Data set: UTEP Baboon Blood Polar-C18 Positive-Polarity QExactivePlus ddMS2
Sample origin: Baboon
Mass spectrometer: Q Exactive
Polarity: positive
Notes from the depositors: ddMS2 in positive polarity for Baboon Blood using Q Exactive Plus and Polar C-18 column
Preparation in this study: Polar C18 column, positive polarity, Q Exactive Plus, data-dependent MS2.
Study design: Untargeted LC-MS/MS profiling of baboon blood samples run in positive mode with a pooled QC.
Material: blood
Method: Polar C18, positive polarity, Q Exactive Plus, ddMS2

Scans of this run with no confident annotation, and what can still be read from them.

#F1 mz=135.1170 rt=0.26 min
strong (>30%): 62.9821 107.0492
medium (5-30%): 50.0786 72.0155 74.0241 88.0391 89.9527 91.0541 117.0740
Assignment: Best ion formula, uncertain: C10H15+. May be an in-source fragment.

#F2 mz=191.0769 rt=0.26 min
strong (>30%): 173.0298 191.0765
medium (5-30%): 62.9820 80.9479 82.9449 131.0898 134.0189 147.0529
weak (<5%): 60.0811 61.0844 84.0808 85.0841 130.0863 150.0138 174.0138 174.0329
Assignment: By mass alone: 130.0863 C6H12NO2+. No confident formula. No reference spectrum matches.

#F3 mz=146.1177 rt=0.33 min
strong (>30%): 60.0810 [C3H10N+ (loss of C4H6O2)] 84.0444 [C4H6NO+ (loss of C3H10O)] 84.0808 [C5H10N+ (loss of C2H6O2)] 87.0440 [C4H7O2+ (loss of C3H9N)] 130.0499 130.0863 [C6H12NO2+ (loss of CH4)] 146.1175 [precursor]
medium (5-30%): 101.0709
Assignment: The ion is C7H16NO2+.

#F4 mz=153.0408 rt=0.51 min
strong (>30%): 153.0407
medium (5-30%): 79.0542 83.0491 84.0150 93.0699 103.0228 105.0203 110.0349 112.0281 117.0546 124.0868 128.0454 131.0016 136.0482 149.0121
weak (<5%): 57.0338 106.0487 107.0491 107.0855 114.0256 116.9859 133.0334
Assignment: Best ion formula, uncertain: C5H5N4O2+.

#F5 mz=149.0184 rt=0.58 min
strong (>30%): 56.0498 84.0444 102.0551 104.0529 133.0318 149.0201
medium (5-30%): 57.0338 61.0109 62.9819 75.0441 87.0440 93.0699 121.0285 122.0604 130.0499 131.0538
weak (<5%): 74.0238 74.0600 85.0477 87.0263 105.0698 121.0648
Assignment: No confident formula. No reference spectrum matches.

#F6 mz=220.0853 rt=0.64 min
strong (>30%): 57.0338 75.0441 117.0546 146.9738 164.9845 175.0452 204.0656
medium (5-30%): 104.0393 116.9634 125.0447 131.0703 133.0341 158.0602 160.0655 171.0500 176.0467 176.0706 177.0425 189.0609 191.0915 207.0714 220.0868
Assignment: By mass alone: 75.0441 C3H7O2+, 57.0338 C3H5O+. No confident formula. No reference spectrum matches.

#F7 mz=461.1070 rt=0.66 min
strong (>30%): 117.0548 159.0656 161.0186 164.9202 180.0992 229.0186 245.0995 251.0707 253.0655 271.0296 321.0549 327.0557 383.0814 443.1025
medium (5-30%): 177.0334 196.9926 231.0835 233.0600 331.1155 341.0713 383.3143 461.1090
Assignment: By mass alone: 117.0548 C5H9O3+. No confident formula. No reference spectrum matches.

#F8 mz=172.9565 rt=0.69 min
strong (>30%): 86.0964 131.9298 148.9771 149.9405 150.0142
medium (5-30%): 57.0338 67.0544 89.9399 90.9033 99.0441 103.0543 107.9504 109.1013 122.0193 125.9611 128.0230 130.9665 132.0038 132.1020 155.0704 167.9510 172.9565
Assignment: Likely inorganic or metal-containing ion.

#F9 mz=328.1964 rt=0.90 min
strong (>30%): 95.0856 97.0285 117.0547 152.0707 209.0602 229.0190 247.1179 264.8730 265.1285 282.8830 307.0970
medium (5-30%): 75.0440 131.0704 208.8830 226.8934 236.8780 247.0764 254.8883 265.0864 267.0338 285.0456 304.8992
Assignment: Best ion formula, uncertain: C13H30NO8+. The call may need more than this one scan. Much of the strong signal is not assigned to this ion.

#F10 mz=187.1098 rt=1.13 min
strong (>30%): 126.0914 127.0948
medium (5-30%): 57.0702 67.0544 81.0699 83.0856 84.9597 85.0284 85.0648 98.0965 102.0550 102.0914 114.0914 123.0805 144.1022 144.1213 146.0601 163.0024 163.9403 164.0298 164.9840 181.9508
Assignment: By mass alone: 144.1022 C7H14NO2+, 123.0805 C8H11O+, 114.0914 C6H12NO+, 102.0914 C5H12NO+, 102.0550 C4H8NO2+, 98.0965 C6H12N+, 85.0648 C5H9O+, 83.0856 C6H11+, 81.0699 C6H9+, 67.0544 C5H7+, 57.0702 C4H9+. No confident formula. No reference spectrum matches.

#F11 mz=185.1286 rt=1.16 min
strong (>30%): 125.1074 [C7H13N2+ (loss of C2H4O2)] 126.0913 [C7H12NO+ (loss of C2H5NO)] 185.1285 [precursor]
medium (5-30%): 84.9597 100.0757 [C5H10NO+ (loss of C4H7NO)] 127.0948 143.1179 [C7H15N2O+ (loss of C2H2O)]
weak (<5%): 98.0600
Assignment: Likely formula C9H16N2O2 ([M+H]+, ion C9H17N2O2+).
Chance of each structure for C9H16N2O2 [M+H]+: N-[3-(2-oxopyrrolidin-1-yl)propyl]acetamide, CC(=O)NCCCN1CCCC1=O (0.26); other (0.74)

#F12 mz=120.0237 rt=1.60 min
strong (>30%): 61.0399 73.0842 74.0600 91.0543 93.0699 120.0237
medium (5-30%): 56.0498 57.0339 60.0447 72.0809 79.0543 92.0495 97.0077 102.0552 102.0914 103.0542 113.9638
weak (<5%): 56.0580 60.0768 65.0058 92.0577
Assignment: By mass alone: 60.0447 C2H6NO+, 57.0339 C3H5O+. No confident formula. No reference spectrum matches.

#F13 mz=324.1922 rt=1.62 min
strong (>30%): 278.1863 [C15H24N3O2+ (loss of CH2O2)] 324.1917 [precursor]
medium (5-30%): 57.0702 [C4H9+] 71.0856 [C5H11+] 95.0856 [C7H11+] 233.1649 [C14H21N2O+ (loss of C2H5NO3)] 247.2421 251.1756 [C14H23N2O2+ (loss of C2H3NO2)] 265.2526 279.1905
weak (<5%): 69.0699 [C5H9+] 81.0700 [C6H9+] 83.0856 [C6H11+] 85.1011 [C6H13+] 95.0605 [C5H7N2+] 97.1013 [C7H13+] 109.1012 [C8H13+] 121.1010 [C9H13+] 135.1169 [C10H15+] 149.1328 [C11H17+] 243.1494 [C15H19N2O+ (loss of CH7NO3)] 260.1764 [C15H22N3O+ (loss of CH2O2 + H2O)]
Assignment: Likely formula C16H25N3O4 ([M+H]+, ion C16H26N3O4+).

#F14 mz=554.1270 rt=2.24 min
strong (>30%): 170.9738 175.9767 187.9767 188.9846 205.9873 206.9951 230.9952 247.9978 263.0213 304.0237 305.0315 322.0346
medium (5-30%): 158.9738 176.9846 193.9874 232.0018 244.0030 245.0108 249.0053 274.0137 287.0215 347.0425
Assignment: No confident formula. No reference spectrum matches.

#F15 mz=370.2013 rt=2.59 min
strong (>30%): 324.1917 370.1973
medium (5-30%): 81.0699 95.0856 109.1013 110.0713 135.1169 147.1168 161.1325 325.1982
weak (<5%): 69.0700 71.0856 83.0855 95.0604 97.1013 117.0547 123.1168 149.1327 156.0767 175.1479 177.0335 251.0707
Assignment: By mass alone: 161.1325 C12H17+, 156.0767 C6H10N3O2+, 149.1327 C11H17+, 147.1168 C11H15+, 135.1169 C10H15+, 123.1168 C9H15+, 117.0547 C5H9O3+, 110.0713 C5H8N3+, 109.1013 C8H13+, 97.1013 C7H13+, 95.0856 C7H11+, 95.0604 C5H7N2+, 83.0855 C6H11+, 81.0699 C6H9+, 71.0856 C5H11+, 69.0700 C5H9+. Commonly read as 110.0713 (histidine immonium), though other structures fit. No confident formula. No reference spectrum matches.
